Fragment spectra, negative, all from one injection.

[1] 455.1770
59.0139 100 (C2H3O2-)
68.9957 12
71.0139 8 (C3H3O2-)
83.0136 4
101.0246 7 (C4H5O3-)
112.9856 5
139.0401 8 (C7H7O3-)
162.9645 4
237.0986 27 (C9H17O7-)
451.3987 4
-> Tentative composition C18H31O13-. (p = 0.79). Observed at 356 s. Collision energy 60.

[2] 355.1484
68.9958 100 (CF3-)
91.4590 2
112.9857 35 (C2F3O2-)
-> Ion C14H22F3N2O5-, likely [M+CF3COO]- of C12H22N2O3; structure open. This ion alone may not settle the call. (p = 0.79). Observed at 357 s. Collision energy 60.

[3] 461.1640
59.0139 5 (C2H3O2-)
68.9958 100 (CH2NaO2-)
71.0141 1
109.0296 1
112.9857 37 (C2H2NaO4-)
227.1292 2
287.1499 4
297.0631 1
-> Tentative composition C18H30NaO12-. This ion alone may not settle the call. (p = 0.65). Observed at 359 s. Collision energy 60.

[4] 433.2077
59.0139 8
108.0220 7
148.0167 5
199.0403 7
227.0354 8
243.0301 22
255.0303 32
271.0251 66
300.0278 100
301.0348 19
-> Ion formula C20H33O10-; adduct and structure open. This scan alone may not settle the call. Some main peaks are unassigned, so the spectrum may be mixed. The spectrum may be mixed. Observed at 359 s. Collision energy 60.

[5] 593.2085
59.0139 20 (C2H3O2-)
68.9958 18
112.9859 8
121.0296 24 (C7H5O2-)
149.0245 74 (C8H5O3-)
150.0323 75 (C8H6O3-•)
164.0481 18 (C9H8O3-•)
165.0558 100 (C9H9O3-)
195.0663 29 (C10H11O4-)
309.0981 25 (C15H17O7-)
-> Tentative composition C25H37O16-. (p = 0.76). Observed at 360 s. Collision energy 60.

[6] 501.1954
68.9958 100 (CH2NaO2-)
112.9857 40 (C2H2NaO4-)
-> Ion C21H34NaO12-, likely [M-H+HCOONa]- of C20H34O10; structure open. This ion alone may not settle the call. (p = 0.91). Observed at 365 s. Collision energy 60.

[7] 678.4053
68.9958 100 (CH2NaO2-)
110.9752 4
112.9857 67 (C2H2NaO4-)
-> Tentative composition C32H57N5NaO9-. This ion alone may not settle the call. (p = 0.63). Observed at 368 s. Collision energy 60.

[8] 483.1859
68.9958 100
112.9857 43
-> Tentative composition C23H31O11-. Possibly formed in the source. Some main peaks are unassigned, so the spectrum may be mixed. Observed at 372 s. Collision energy 60.

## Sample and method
Sample origin: Quercus ilex
MS platform: Thermo Q Exactive Orbitrap
Run details: time: day 12; material: leaf; treatment: control (watered, not inoculated); method: negative mode; chromatography: Reversed phase; ACQUITY UPLC BEH C18 (100 x 2.1mm,1.7um)
Project: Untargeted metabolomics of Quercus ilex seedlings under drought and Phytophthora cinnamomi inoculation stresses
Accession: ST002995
